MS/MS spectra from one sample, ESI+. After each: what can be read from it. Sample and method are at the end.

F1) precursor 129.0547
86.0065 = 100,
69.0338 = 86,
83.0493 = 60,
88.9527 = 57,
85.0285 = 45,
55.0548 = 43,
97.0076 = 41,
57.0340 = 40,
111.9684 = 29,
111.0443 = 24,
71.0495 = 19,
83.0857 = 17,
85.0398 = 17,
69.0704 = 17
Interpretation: Mass differences fit H2O to 111.0443, CH2O2 to 83.0493, C2H4O2 to 69.0338, C2H2O3 to 55.0548. Low-mass fragments fit 111.0443 C6H7O2+, 85.0398 C3H5N2O+, 85.0285 C4H5O2+, 83.0493 C5H7O+, 71.0495 C4H7O+, 69.0704 C5H9+, 69.0338 C4H5O+, 57.0340 C3H5O+, 55.0548 C4H7+. Formula: undetermined. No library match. tR 142 s.

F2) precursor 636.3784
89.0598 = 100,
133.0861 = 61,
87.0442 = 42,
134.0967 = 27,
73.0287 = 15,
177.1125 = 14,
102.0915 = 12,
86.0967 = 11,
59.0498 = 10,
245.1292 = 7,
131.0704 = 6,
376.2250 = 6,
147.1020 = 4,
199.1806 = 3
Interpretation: Composition C27H58NO15+; not identified further. This scan alone may not settle the call. (p = 0.92). tR 142 s.
Peak formulas, by exact mass: 59.0498 C3H7O+; 73.0287 C3H5O2+; 87.0442 C4H7O2+; 89.0598 C4H9O2+; 131.0704 C6H11O3+; 133.0861 C6H13O3+; 177.1125 C8H17O4+

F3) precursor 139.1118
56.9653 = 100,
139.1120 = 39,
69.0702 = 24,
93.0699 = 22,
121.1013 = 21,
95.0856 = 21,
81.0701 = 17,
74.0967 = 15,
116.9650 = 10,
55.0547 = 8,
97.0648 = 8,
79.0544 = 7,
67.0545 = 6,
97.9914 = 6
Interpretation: Composition C9H15O+; not identified further. tR 144 s.

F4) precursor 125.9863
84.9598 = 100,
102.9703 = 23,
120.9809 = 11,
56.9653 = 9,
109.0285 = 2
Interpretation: Likely calcium adduct ion: CaC3H4NO2+. (p = 0.65). tR 144 s.

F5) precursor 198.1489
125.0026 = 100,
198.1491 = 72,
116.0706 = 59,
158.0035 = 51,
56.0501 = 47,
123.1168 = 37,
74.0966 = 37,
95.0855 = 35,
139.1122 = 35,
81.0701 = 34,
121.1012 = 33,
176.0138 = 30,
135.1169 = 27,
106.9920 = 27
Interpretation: Composition C11H20NO2+; not identified further. This scan alone may not settle the call. (p = 0.93). tR 144 s.
Peak formulas, by exact mass: 56.0501 C3H6N+; 74.0966 C4H12N+; 81.0701 C6H9+; 95.0855 C7H11+; 116.0706 C5H10NO2+ (C6H10 lost); 121.1012 C9H13+ (C2H7NO2 lost); 123.1168 C9H15+ (C2H5NO2 lost); 135.1169 C10H15+ (CH5NO2 lost); 139.1122 C9H15O+ (C2H5NO lost); 198.1491 C11H20NO2+ precursor

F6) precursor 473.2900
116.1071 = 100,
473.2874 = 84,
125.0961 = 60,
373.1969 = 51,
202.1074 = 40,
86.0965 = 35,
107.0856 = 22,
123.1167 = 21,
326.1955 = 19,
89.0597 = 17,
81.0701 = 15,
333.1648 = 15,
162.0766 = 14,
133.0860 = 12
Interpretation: Low-mass fragments fit 123.1167 C9H15+, 107.0856 C8H11+, 89.0597 C4H9O2+, 86.0965 C5H12N+, 81.0701 C6H9+. Formula: undetermined. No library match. tR 144 s.

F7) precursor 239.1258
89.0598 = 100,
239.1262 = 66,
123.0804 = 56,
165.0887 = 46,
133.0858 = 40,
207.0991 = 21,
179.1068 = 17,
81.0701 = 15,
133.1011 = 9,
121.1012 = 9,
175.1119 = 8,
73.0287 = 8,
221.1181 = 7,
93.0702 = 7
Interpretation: C11H20NaO4+; most likely C11H20O4 as [M+Na]+. No structure assigned. This scan alone may not settle the call. (p = 0.81). tR 145 s.
Peak formulas, by exact mass: 73.0287 C3H5O2+; 81.0701 C6H9+; 89.0598 C4H9O2+; 93.0702 C7H9+; 121.1012 C9H13+; 123.0804 C8H11O+; 133.0858 C6H13O3+; 133.1011 C10H13+; 165.0887 C8H14NaO2+ (C3H6O2 lost); 179.1068 C11H15O2+ (H5NaO2 lost); 207.0991 C10H16NaO3+ (CH4O lost); 239.1262 C11H20NaO4+ precursor

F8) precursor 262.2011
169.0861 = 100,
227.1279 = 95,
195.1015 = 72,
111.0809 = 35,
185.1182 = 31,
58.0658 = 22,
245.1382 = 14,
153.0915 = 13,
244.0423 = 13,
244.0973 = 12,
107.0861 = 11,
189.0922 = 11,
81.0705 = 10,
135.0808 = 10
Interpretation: Ion formula probably C13H28NO4+. This scan alone may not settle the call. Much of the strong signal is not assigned to this ion. tR 145 s.

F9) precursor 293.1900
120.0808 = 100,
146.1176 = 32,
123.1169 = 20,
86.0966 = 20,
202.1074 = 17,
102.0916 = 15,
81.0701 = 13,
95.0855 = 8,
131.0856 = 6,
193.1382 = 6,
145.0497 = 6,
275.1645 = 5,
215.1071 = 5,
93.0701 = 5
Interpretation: Low-mass fragments fit 131.0856 C10H11+, 123.1169 C9H15+, 102.0916 C5H12NO+, 95.0855 C7H11+, 86.0966 C5H12N+, 81.0701 C6H9+. Formula: undetermined. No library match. tR 146 s.

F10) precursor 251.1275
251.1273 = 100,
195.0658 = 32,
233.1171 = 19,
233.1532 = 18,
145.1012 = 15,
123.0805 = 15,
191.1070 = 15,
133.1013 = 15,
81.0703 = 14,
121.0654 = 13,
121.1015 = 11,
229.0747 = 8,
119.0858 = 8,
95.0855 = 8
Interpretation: C14H19O4+; most likely C14H18O4 as [M+H]+. No structure assigned. (p = 0.75). tR 147 s.
Peak formulas, by exact mass: 81.0703 C6H9+; 95.0855 C7H11+; 119.0858 C9H11+; 121.0654 C8H9O+; 121.1015 C9H13+; 123.0805 C8H11O+; 133.1013 C10H13+; 145.1012 C11H13+; 191.1070 C12H15O2+ (C2H4O2 lost); 195.0658 C10H11O4+ (C4H8 lost); 233.1171 C14H17O3+ (H2O lost); 251.1273 C14H19O4+ precursor

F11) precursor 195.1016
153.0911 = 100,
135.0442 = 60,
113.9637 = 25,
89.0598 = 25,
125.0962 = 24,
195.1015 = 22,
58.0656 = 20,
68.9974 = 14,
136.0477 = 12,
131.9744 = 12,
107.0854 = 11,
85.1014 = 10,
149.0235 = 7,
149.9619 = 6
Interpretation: C11H15O3+; most likely C11H14O3 as [M+H]+. No structure assigned. (p = 0.79). tR 149 s.
Peak formulas, by exact mass: 68.9974 C3HO2+; 107.0854 C8H11+ (C3H4O3 lost); 125.0962 C8H13O+ (C3H2O2 lost); 135.0442 C8H7O2+ (C3H8O lost); 153.0911 C9H13O2+ (C2H2O lost); 195.1015 C11H15O3+ precursor

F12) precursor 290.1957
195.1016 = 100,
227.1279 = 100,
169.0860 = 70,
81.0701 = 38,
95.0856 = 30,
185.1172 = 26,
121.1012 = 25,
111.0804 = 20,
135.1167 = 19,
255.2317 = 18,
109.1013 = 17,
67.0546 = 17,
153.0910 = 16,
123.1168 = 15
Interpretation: Ion formula probably C14H28NO5+. (p = 0.56). tR 149 s.
Peak formulas, by exact mass: 67.0546 C5H7+; 81.0701 C6H9+; 95.0856 C7H11+; 109.1013 C8H13+; 111.0804 C7H11O+; 121.1012 C9H13+; 123.1168 C9H15+; 135.1167 C10H15+; 153.0910 C9H13O2+; 185.1172 C10H17O3+; 195.1016 C11H15O3+ (C3H13NO2 lost); 227.1279 C12H19O4+ (C2H9NO lost)

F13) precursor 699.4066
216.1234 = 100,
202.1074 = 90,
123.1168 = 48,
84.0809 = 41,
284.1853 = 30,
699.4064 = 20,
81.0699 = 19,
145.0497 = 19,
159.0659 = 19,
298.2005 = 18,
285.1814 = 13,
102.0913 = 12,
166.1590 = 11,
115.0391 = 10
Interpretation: Low-mass fragments fit 166.1590 C11H20N+, 123.1168 C9H15+, 115.0391 C5H7O3+, 84.0809 C5H10N+, 81.0699 C6H9+. Formula: undetermined. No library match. tR 150 s.

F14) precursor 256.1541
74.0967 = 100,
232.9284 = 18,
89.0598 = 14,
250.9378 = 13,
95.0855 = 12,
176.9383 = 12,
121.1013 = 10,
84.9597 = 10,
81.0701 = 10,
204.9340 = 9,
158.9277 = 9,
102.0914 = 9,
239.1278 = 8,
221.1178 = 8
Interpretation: Composition C13H22NO4+; not identified further. This scan alone may not settle the call. (p = 0.95). tR 151 s.
Peak formulas, by exact mass: 81.0701 C6H9+; 89.0598 C4H9O2+; 95.0855 C7H11+; 121.1013 C9H13+; 221.1178 C13H17O3+ (H2O + NH3 lost); 239.1278 C13H19O4+ (NH3 lost)

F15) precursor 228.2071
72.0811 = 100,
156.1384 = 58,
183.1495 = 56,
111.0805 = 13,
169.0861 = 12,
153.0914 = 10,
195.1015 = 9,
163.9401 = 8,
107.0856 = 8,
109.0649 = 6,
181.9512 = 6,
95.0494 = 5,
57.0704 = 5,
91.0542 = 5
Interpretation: Ion formula probably C12H26N3O+. (p = 0.58). tR 151 s.
Peak formulas, by exact mass: 57.0704 C4H9+; 72.0811 C4H10N+; 91.0542 C7H7+; 95.0494 C6H7O+; 107.0856 C8H11+; 109.0649 C7H9O+; 111.0805 C7H11O+; 156.1384 C9H18NO+ (C3H8N2 lost); 183.1495 C10H19N2O+ (C2H7N lost)

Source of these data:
Source given for the study: environmental samples
Mass spectrometer: Q Exactive
Preparation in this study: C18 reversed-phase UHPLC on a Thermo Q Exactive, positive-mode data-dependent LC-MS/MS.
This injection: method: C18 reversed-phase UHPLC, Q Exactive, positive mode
Project: EMP 500 Metabolomics
Tags: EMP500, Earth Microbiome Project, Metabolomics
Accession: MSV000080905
